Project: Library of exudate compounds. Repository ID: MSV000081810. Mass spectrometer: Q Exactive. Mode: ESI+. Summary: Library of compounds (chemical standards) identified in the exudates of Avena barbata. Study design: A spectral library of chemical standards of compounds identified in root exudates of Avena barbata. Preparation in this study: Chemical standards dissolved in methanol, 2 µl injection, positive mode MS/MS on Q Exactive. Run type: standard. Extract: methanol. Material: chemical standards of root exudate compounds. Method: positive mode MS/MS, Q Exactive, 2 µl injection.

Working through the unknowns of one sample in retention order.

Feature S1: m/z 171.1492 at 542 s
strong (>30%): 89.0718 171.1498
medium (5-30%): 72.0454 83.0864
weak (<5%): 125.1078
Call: By mass alone: 89.0718 C3H9N2O+, 83.0864 C6H11+. Formula: undetermined. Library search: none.

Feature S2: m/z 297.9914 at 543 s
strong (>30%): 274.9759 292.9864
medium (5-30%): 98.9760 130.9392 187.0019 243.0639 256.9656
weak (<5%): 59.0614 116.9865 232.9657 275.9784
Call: Reads as inorganic or metal-containing ion.

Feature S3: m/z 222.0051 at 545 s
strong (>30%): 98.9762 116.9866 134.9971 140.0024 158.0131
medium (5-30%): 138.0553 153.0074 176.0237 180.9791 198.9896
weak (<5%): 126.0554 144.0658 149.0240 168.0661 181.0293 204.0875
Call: Likely calcium adduct ion: CaC6H9NO4Na+.

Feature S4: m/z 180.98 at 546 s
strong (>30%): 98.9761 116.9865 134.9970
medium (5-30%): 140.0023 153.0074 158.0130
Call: Likely calcium adduct ion: CaC4H3N3O3+.

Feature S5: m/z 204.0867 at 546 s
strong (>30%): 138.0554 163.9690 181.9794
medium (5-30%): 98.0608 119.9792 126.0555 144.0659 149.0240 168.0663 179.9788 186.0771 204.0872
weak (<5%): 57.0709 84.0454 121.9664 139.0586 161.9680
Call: By mass alone: 144.0659 C6H10NO3+, 138.0554 C7H8NO2+, 126.0555 C6H8NO2+, 98.0608 C5H8NO+. Formula: undetermined. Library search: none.

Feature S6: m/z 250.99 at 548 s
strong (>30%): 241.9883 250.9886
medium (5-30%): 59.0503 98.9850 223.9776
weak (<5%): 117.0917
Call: Reads as inorganic or metal-containing ion.

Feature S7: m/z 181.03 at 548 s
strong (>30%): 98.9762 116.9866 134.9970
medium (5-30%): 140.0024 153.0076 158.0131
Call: Likely calcium adduct ion: CaC9H10Na+.

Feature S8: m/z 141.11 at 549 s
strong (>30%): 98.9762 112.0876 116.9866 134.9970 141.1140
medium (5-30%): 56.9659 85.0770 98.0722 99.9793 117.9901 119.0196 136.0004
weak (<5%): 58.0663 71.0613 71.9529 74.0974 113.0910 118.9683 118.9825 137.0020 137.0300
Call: Formula: undetermined. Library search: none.

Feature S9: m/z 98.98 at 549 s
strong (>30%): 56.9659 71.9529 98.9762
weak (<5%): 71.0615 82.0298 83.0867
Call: Reads as inorganic or metal-containing ion.

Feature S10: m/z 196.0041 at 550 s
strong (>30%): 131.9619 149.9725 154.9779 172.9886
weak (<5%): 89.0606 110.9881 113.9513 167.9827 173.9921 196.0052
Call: Reads as inorganic or metal-containing ion.

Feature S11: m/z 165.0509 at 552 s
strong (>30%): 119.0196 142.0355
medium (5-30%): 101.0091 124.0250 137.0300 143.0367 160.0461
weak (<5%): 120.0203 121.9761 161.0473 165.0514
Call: Likely magnesium adduct ion: MgC6H9N2O2+.

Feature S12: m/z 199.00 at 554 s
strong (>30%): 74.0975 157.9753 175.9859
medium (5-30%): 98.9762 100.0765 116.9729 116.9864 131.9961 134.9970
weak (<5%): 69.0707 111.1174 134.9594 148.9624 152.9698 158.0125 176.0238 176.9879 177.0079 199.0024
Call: Reads as metal adduct ion.

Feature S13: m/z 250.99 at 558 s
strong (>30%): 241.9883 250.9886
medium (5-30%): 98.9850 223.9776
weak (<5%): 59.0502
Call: Reads as inorganic or metal-containing ion.

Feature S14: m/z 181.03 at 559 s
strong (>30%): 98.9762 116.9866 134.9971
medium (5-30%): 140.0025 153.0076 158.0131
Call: Likely calcium adduct ion: CaC9H10Na+.

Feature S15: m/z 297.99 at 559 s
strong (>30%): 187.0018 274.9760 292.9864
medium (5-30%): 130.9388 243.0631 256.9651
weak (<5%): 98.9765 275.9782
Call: Reads as inorganic or metal-containing ion.

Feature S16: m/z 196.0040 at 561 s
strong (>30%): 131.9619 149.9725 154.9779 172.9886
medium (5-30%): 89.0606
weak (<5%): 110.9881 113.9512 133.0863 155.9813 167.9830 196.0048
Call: Reads as inorganic or metal-containing ion.

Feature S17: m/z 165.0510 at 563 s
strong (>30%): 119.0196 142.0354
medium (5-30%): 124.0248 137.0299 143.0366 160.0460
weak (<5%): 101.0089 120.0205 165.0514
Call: Likely magnesium adduct ion: MgC6H9N2O2+.

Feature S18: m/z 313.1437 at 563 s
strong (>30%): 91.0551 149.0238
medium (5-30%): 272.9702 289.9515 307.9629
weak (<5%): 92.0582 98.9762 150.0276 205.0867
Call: By mass alone: 91.0551 C7H7+. Formula: undetermined. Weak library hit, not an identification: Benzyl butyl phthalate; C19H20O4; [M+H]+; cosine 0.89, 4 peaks.

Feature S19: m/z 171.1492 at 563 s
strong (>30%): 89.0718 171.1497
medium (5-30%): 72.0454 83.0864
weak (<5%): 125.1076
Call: By mass alone: 125.1076 C7H13N2+, 89.0718 C3H9N2O+, 83.0864 C6H11+. Formula: undetermined. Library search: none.

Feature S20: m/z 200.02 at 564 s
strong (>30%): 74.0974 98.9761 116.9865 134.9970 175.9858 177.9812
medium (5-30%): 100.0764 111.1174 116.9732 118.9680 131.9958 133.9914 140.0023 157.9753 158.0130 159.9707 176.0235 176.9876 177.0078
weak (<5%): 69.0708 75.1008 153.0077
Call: Formula: undetermined. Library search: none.

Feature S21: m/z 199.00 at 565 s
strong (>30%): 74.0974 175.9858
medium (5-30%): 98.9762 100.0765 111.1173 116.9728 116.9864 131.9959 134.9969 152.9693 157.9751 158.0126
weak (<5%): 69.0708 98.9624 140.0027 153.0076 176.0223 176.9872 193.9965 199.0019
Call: Reads as metal adduct ion.

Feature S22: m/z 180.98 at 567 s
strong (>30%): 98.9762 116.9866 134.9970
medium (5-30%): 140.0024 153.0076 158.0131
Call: Likely calcium adduct ion: CaC4H3N3O3+.
